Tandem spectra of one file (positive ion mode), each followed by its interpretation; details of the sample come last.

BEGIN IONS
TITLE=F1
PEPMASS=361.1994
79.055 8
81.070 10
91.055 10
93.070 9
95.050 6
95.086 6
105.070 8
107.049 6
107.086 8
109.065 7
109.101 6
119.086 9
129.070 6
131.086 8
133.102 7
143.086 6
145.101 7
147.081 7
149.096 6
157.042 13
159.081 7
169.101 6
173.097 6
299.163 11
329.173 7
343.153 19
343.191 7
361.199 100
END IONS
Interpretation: Fragments with one fitting formula: 169.101 C13H13+, 149.096 C10H13O+, 145.101 C11H13+, 143.086 C11H11+, 133.102 C10H13+, 131.086 C10H11+, 129.070 C10H9+, 119.086 C9H11+, 109.101 C8H13+, 109.065 C7H9O+, 107.086 C8H11+, 107.049 C7H7O+, 105.070 C8H9+, 95.086 C7H11+, 95.050 C6H7O+, 93.070 C7H9+, 91.055 C7H7+, 81.070 C6H9+, 79.055 C6H7+. tR 422 s.

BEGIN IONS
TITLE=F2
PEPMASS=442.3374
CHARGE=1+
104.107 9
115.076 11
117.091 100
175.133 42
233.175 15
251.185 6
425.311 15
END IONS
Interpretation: [M+NH4]+ of C21H44O8, probably PPG (7), CC(O)COC(C)COC(C)COC(C)COC(C)COC(C)COC(C)CO. Likely class: Organooxygen compounds. tR 419 s.
Possible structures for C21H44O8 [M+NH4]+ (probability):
PPG (7), CC(O)COC(C)COC(C)COC(C)COC(C)COC(C)COC(C)CO (0.74)
CC(O)COCC(C)OCC(C)OCC(C)OCC(C)OCC(C)OCC(C)O (0.04)
none of these (0.22)
Peak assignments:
115.076 = C6H11O2+
117.091 = C6H13O2+
175.133 = C9H19O3+
233.175 = C12H25O4+
251.185 = C12H27O5+
425.311 = C21H45O8+ loss of NH3

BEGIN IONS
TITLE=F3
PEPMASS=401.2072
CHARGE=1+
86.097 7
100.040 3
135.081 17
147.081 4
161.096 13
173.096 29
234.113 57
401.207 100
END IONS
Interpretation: Ion C22H29N2O5+, likely [M+H]+ of C22H28N2O5; structure open. tR 364 s.
Possible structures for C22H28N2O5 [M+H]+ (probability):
CC(Cc1ccc(OCC2CNC(=O)O2)cc1)NCC(O)COc1ccccc1 (in silico) (0.20)
none of these (0.80)
Peak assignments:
86.097 = C5H12N+
100.040 = C4H6NO2+
135.081 = C9H11O+
147.081 = C10H11O+
161.096 = C11H13O+
173.096 = C12H13O+
234.113 = C13H16NO3+
401.207 = C22H29N2O5+ precursor

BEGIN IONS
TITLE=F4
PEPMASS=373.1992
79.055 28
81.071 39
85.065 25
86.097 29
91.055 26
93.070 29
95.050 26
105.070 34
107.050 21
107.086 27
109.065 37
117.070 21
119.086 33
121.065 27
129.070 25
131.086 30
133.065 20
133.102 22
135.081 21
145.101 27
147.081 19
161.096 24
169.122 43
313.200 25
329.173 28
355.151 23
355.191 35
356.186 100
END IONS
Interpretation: Fragments with one fitting formula: 169.122 C10H17O2+, 145.101 C11H13+, 135.081 C9H11O+, 133.102 C10H13+, 131.086 C10H11+, 129.070 C10H9+, 121.065 C8H9O+, 119.086 C9H11+, 117.070 C9H9+, 109.065 C7H9O+, 107.086 C8H11+, 107.050 C7H7O+, 105.070 C8H9+, 95.050 C6H7O+, 93.070 C7H9+, 91.055 C7H7+, 86.097 C5H12N+, 85.065 C5H9O+, 81.071 C6H9+, 79.055 C6H7+. tR 423 s.

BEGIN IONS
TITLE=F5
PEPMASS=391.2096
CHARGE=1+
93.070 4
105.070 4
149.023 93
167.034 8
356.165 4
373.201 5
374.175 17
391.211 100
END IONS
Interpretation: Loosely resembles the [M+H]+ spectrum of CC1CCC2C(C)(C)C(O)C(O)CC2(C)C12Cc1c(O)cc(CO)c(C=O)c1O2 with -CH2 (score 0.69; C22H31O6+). tR 396 s.

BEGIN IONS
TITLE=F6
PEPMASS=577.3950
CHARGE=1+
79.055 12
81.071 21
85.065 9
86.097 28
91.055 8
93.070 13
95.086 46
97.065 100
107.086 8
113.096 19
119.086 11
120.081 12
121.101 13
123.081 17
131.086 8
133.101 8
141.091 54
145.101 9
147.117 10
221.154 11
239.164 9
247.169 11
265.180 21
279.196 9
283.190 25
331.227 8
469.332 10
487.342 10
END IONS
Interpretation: Ranked ion formulas (unconfirmed): C31H53N4O6+ 0.10. Fragments with one fitting formula: 147.117 C11H15+, 145.101 C11H13+, 141.091 C8H13O2+, 133.101 C10H13+, 131.086 C10H11+, 123.081 C8H11O+, 121.101 C9H13+, 119.086 C9H11+, 113.096 C7H13O+, 107.086 C8H11+, 97.065 C6H9O+, 95.086 C7H11+, 93.070 C7H9+, 91.055 C7H7+, 86.097 C5H12N+, 85.065 C5H9O+, 81.071 C6H9+, 79.055 C6H7+. tR 379 s.

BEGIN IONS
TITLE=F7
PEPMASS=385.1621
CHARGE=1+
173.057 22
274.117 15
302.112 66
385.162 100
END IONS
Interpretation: Tentative composition C20H26NaO6+. tR 418 s.
Peak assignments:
173.057 = C9H10NaO2+
274.117 = C14H19NaO4+•
302.112 = C15H19NaO5+•
385.162 = C20H26NaO6+ precursor

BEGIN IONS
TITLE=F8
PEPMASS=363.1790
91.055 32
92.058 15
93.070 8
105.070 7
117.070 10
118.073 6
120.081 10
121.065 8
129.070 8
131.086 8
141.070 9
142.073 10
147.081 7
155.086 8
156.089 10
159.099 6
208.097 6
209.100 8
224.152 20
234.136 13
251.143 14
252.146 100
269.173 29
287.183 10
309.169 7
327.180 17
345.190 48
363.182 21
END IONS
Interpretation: Tentative composition C20H27O6+. Much of the strong signal is not assigned to this ion. tR 389 s.

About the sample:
Source given for the study: Lingulodinium
Mass spectrometer: Q Exactive
Material: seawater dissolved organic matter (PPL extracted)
Method: positive mode
Setting: coastal pier, red tide bloom
Project: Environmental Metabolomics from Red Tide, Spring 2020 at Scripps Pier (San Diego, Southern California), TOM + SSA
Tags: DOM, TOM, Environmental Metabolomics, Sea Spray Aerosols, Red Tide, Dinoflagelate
